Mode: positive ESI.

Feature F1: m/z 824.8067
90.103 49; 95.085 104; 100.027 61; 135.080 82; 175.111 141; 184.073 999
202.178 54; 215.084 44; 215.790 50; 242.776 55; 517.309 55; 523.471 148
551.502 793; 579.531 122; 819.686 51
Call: Low-mass fragments fit 135.080 C9H11O+, 95.085 C7H11+. RT 4365 s.

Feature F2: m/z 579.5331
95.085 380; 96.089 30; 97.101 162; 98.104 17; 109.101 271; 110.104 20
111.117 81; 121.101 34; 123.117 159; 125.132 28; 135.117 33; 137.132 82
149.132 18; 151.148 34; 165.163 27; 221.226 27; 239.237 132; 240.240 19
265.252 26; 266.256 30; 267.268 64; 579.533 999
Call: Best ion formula, uncertain: C37H71O4+. RT 4372 s.
Peak formulas, by exact mass: 579.533 precursor; 267.268 C18H35O+; 265.252 C18H33O+; 239.237 C16H31O+; 221.226 C16H29+; 165.163 C12H21+; 151.148 C11H19+; 149.132 C11H17+; 137.132 C10H17+; 135.117 C10H15+; 125.132 C9H17+; 123.117 C9H15+; 121.101 C9H13+; 111.117 C8H15+; 109.101 C8H13+; 97.101 C7H13+; 95.085 C7H11+

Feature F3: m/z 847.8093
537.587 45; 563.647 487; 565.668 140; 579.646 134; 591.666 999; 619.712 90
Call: Best ion formula, uncertain: C55H107O5+. This scan alone may not settle the call. RT 4376 s.

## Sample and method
Sample origin: Homo sapiens
Instrument: LTQ Orbitrap Velos
Preparation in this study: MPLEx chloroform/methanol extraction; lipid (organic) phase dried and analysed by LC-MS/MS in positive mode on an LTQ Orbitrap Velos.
Run details: time: 0 hours; treatment: mock infection; method: lipidomics, positive mode; material: Calu-3 2B4 cells
Project: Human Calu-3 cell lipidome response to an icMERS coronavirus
